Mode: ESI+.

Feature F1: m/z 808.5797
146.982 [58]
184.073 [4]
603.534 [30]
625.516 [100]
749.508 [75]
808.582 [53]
Best ion formula, uncertain: C44H84NNaO8P+. Class: Glycerophospholipids. It comes off at 20.9 min.
Peak assignments: 146.982 C2H5NaO4P+; 603.534 C39H71O4+; 749.508 C41H75NaO8P+ (C3H9N lost); 808.582 C44H84NNaO8P+ precursor

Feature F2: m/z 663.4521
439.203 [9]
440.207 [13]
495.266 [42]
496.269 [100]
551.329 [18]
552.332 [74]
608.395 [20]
[M+H]+ of C42H63O4P, probably Tris(2,4-di-tert-butylphenyl)phosphate, CC(C)(C)c1ccc(OP(=O)(Oc2ccc(C(C)(C)C)cc2C(C)(C)C)Oc2ccc(C(C)(C)C)cc2C(C)(C)C)c(C(C)(C)C)c1. It comes off at 21.0 min.

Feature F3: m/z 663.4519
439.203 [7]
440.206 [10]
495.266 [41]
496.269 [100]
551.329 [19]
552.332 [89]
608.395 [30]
[M+H]+ of C42H63O4P, probably Tris(2,4-di-tert-butylphenyl)phosphate, CC(C)(C)c1ccc(OP(=O)(Oc2ccc(C(C)(C)C)cc2C(C)(C)C)Oc2ccc(C(C)(C)C)cc2C(C)(C)C)c(C(C)(C)C)c1. It comes off at 21.1 min.

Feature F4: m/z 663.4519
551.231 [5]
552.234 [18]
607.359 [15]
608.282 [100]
The ion is C42H64O4P+. This scan alone may not settle the call. Some main peaks are unassigned, so the spectrum may be mixed. It comes off at 21.1 min.

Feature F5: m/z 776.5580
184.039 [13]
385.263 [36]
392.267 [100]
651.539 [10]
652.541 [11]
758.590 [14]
Best ion formula, uncertain: C45H79NO7P+. This scan alone may not settle the call. It comes off at 21.4 min.

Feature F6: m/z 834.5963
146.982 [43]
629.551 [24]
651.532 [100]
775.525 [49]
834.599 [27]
Best ion formula, uncertain: C46H86NNaO8P+. Class: Glycerophospholipids. It comes off at 21.4 min.
Peak assignments: 146.982 C2H5NaO4P+; 629.551 C41H73O4+; 775.525 C43H77NaO8P+ (C3H9N lost); 834.599 C46H86NNaO8P+ precursor

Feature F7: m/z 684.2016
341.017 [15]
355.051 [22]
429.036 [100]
Likely siloxane background ion. This scan alone may not settle the call. It comes off at 21.5 min.

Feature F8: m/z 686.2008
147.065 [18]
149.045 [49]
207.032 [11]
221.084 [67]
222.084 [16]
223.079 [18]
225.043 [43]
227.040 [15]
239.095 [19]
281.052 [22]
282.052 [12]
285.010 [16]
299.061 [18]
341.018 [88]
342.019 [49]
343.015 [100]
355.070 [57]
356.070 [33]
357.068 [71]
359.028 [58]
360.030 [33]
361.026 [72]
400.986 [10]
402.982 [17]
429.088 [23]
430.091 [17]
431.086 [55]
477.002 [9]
Low-mass fragments fit 149.045 C5H9O5+, 147.065 C6H11O4+. No formula scored well. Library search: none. It comes off at 21.6 min.

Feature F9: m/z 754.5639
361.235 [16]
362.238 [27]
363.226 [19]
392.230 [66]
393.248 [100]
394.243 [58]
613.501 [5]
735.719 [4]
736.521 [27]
Best ion formula, uncertain: C43H79NO7P+. The selected precursor is its M+2 isotope peak. It comes off at 21.8 min.

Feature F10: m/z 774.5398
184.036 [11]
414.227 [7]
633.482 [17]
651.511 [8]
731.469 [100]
Best ion formula, uncertain: C43H78NNaO7P+. This scan alone may not settle the call. Some main peaks are unassigned, so the spectrum may be mixed. It comes off at 21.8 min.

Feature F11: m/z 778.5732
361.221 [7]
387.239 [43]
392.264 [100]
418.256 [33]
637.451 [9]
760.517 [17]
The ion is C45H81NO7P+. This scan alone may not settle the call. It comes off at 21.8 min.

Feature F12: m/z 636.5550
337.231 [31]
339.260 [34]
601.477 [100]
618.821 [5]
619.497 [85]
Best ion formula, uncertain: C39H74NO5+. This scan alone may not settle the call. Some main peaks are unassigned, so the spectrum may be mixed. It comes off at 22.3 min.

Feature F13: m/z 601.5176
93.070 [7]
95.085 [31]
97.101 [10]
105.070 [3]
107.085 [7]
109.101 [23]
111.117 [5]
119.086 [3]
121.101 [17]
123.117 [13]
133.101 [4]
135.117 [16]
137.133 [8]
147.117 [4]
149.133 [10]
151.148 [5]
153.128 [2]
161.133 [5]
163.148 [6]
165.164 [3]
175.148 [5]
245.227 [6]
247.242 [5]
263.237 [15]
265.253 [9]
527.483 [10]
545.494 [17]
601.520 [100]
Best ion formula, uncertain: C39H69O4+. It comes off at 22.4 min.
Peak assignments: 93.070 C7H9+; 95.085 C7H11+; 97.101 C7H13+; 105.070 C8H9+; 107.085 C8H11+; 109.101 C8H13+; 111.117 C8H15+; 119.086 C9H11+; 121.101 C9H13+; 123.117 C9H15+; 133.101 C10H13+; 135.117 C10H15+; 137.133 C10H17+; 147.117 C11H15+; 149.133 C11H17+; 151.148 C11H19+; 153.128 C10H17O+; 161.133 C12H17+; 163.148 C12H19+; 165.164 C12H21+; 175.148 C13H19+; 245.227 C18H29+; 247.242 C18H31+; 263.237 C18H31O+; 265.253 C18H33O+; 527.483 C36H63O2+ (C3H6O2 lost); 545.494 C36H65O3+ (C3H4O lost); 601.520 C39H69O4+ precursor

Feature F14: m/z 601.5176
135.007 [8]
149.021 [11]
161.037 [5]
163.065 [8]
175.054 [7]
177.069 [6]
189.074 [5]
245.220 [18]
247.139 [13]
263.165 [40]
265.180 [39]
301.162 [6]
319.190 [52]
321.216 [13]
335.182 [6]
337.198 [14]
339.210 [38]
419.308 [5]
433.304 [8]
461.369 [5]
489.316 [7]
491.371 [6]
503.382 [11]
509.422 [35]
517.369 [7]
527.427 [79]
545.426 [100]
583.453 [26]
Best ion formula, uncertain: C39H69O4+. This scan alone may not settle the call. Some main peaks are unassigned, so the spectrum may be mixed. It comes off at 22.4 min.

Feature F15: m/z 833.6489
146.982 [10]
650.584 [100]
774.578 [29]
Likely the lipid SM 42:3;O2 (C47H91N2O6P, [M+Na]+). It comes off at 22.4 min.
Peak assignments: 146.982 C2H5NaO4P+; 774.578 C44H82NNaO6P+ (C3H9N lost)

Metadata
Acquired on: LTQ Velos ETD
This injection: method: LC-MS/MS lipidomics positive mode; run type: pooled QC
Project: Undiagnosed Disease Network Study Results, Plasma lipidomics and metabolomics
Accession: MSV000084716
